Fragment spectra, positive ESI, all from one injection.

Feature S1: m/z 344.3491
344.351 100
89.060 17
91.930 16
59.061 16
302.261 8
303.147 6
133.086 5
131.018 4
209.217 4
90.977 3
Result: By mass alone: 89.060 C4H9O2+, 59.061 C2H7N2+. Possible markers: 89.060 (polyethylene glycol unit). Retention time: 8.3 min.

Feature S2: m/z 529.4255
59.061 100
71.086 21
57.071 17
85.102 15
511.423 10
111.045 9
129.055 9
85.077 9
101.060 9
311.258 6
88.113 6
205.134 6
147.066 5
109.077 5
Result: By mass alone: 109.077 C6H9N2+, 88.113 C5H14N+, 85.102 C6H13+, 85.077 C4H9N2+, 71.086 C5H11+, 59.061 C2H7N2+, 57.071 C4H9+. Retention time: 8.6 min.

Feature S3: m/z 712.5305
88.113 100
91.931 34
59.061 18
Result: By mass alone: 88.113 C5H14N+, 59.061 C2H7N2+. Retention time: 8.9 min.

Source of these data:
Organism or sample type: Homo sapiens
MS platform: Q-Exactive
Preparation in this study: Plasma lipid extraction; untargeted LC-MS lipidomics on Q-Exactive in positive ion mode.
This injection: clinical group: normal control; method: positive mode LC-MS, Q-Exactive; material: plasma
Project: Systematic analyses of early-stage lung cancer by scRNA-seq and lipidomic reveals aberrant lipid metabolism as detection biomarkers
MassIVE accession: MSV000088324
